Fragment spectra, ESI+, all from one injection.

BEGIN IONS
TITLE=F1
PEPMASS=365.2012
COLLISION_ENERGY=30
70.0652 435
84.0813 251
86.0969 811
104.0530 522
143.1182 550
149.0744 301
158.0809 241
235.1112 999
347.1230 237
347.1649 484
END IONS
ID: By mass alone: 158.0809 C7H12NO3+, 143.1182 C7H15N2O+, 86.0969 C5H12N+, 84.0813 C5H10N+, 70.0652 C4H8N+. The spectrum may be mixed. Eluted at 6.8 min.

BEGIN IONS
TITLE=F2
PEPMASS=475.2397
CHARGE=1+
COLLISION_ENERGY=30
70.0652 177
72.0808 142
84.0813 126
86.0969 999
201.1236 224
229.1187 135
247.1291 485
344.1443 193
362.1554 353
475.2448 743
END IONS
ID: Tentative formulas, best first: C20H35N4O9+ 0.54. Top candidate: [M+H]+ of C20H34N4O9. Assuming C20H35N4O9+: peaks explained: 362.1554 C14H24N3O8+, 344.1443 C14H22N3O7+, 247.1291 C10H19N2O5+, 229.1187 C10H17N2O4+, 201.1236 C9H17N2O3+, 86.0969 C5H12N+, 84.0813 C5H10N+, 72.0808 C4H10N+, 70.0652 C4H8N+. Eluted at 6.7 min.

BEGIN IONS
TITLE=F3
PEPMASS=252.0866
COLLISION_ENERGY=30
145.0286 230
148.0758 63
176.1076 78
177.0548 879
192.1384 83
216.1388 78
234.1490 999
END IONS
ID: Composition C12H14NO5+; not identified further. Estimated probability 0.99. Eluted at 6.7 min.
Peaks:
m/z 145.0286 C9H5O2+
m/z 148.0758 C9H10NO+
m/z 177.0548 C10H9O3+

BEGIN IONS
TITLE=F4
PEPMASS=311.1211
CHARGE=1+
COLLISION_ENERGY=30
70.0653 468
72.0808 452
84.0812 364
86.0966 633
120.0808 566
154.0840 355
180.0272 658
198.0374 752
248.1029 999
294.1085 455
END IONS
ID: Tentative formulas, best first: C12H20N2NaO6+ 0.15. By mass alone: 120.0808 C8H10N+, 86.0966 C5H12N+, 84.0812 C5H10N+, 72.0808 C4H10N+, 70.0653 C4H8N+. Eluted at 6.7 min.

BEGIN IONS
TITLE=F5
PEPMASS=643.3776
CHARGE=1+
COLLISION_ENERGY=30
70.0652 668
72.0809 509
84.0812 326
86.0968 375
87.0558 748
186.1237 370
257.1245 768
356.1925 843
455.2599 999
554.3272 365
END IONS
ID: By mass alone: 87.0558 C3H7N2O+, 86.0968 C5H12N+, 84.0812 C5H10N+, 72.0809 C4H10N+, 70.0652 C4H8N+. Eluted at 6.7 min.

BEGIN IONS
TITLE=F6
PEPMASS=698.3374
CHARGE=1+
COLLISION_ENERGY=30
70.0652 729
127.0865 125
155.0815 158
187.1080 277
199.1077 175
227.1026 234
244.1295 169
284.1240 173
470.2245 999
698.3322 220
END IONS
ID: By mass alone: 155.0815 C7H11N2O2+, 127.0865 C6H11N2O+, 70.0652 C4H8N+. Eluted at 6.8 min.

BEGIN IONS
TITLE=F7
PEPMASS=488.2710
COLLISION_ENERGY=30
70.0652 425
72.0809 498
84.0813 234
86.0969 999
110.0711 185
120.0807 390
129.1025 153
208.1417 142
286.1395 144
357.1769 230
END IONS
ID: Ion formula probably C21H38N5O8+. This spectrum alone may not be enough to confirm it. Estimated probability 0.66. Eluted at 6.7 min.
Peaks:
m/z 70.0652 C4H8N+
m/z 72.0809 C4H10N+
m/z 84.0813 C5H10N+
m/z 86.0969 C5H12N+
m/z 110.0711 C5H8N3+
m/z 120.0807 C8H10N+
m/z 129.1025 C6H13N2O+
m/z 286.1395 C12H20N3O5+
m/z 357.1769 C15H25N4O6+

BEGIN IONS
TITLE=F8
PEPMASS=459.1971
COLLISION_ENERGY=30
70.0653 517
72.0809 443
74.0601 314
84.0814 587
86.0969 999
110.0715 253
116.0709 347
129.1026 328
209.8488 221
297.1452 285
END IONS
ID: Tentative formulas, best first: C21H27N6O6+ 0.37; C20H31N2O10+ 0.36. Neutral losses: C6H10O5 to 297.1452. By mass alone: 129.1026 C6H13N2O+, 116.0709 C5H10NO2+, 110.0715 C5H8N3+, 86.0969 C5H12N+, 84.0814 C5H10N+, 74.0601 C3H8NO+, 72.0809 C4H10N+, 70.0653 C4H8N+. Eluted at 6.7 min.

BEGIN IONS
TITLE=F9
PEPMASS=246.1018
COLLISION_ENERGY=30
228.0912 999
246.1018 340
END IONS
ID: Neutral losses: H2O to 228.0912. Eluted at 6.8 min.

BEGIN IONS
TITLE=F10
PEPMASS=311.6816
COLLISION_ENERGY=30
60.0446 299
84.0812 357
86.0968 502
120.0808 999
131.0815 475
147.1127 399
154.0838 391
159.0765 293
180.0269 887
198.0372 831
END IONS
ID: By mass alone: 86.0968 C5H12N+, 84.0812 C5H10N+, 60.0446 C2H6NO+. The spectrum may be mixed. Eluted at 6.6 min.

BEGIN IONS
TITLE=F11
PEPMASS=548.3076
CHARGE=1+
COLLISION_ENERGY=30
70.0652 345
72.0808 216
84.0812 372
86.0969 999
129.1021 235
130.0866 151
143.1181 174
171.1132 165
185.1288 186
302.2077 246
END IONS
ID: Tentative formulas, best first: C27H42N5O7+ 0.18. By mass alone: 171.1132 C8H15N2O2+, 143.1181 C7H15N2O+, 130.0866 C6H12NO2+, 129.1021 C6H13N2O+, 86.0969 C5H12N+, 84.0812 C5H10N+, 72.0808 C4H10N+, 70.0652 C4H8N+. Eluted at 6.7 min.

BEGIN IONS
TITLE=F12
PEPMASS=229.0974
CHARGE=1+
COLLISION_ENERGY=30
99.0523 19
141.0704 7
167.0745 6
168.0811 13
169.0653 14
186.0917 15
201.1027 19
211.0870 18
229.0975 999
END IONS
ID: Ion formula probably C13H13N2O2+. A better scan would help confirm this. Estimated probability 0.74. Eluted at 6.7 min.
Possible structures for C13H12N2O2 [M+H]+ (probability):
CC1=NC(C(=O)O)Cc2c1[nH]c1ccccc21, p=20%
none of these, p=80%
Peaks:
m/z 141.0704 C11H9+
m/z 168.0811 C12H10N+
m/z 169.0653 C12H9O+
m/z 186.0917 C12H12NO+
m/z 201.1027 C12H13N2O+
m/z 211.0870 C13H11N2O+
m/z 229.0975 C13H13N2O2+ (precursor)

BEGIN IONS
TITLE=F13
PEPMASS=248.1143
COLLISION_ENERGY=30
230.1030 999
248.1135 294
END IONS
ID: Ion formula probably C11H14N5O2+. Estimated probability 0.68. Eluted at 6.7 min.
Peaks:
m/z 230.1030 C11H12N5O+
m/z 248.1135 C11H14N5O2+ (precursor)

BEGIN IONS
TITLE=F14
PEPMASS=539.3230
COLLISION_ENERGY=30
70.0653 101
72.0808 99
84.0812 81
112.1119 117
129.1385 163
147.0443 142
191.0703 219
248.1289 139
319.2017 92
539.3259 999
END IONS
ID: Ion C30H43N4O5+, likely [M+H]+ of C30H42N4O5; structure open. Estimated probability 0.80. Eluted at 6.7 min.
Possible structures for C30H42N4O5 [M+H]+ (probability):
COc1ccc(C=CC(=O)N2CCCCNCCCNC(c3ccc(O)cc3)CC(=O)NCCC2)cc1OC (in silico), p=11%
none of these, p=89%
Peaks:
m/z 70.0653 C4H8N+
m/z 72.0808 C4H10N+
m/z 84.0812 C5H10N+
m/z 112.1119 C7H14N+
m/z 129.1385 C7H17N2+
m/z 147.0443 C9H7O2+
m/z 191.0703 C11H11O3+
m/z 248.1289 C14H18NO3+
m/z 319.2017 C18H27N2O3+
m/z 539.3259 C30H43N4O5+ (precursor)

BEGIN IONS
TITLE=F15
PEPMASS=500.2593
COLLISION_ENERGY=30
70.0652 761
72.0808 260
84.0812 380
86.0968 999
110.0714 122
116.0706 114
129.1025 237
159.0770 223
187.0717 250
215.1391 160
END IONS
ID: By mass alone: 159.0770 C6H11N2O3+, 129.1025 C6H13N2O+, 116.0706 C5H10NO2+, 110.0714 C5H8N3+, 86.0968 C5H12N+, 84.0812 C5H10N+, 72.0808 C4H10N+, 70.0652 C4H8N+. The spectrum may be mixed. Eluted at 6.6 min.

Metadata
Instrument: Thermo Q Exactive Orbitrap
Study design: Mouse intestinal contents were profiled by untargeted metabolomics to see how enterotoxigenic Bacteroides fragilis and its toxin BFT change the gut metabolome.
Run type: pooled QC
This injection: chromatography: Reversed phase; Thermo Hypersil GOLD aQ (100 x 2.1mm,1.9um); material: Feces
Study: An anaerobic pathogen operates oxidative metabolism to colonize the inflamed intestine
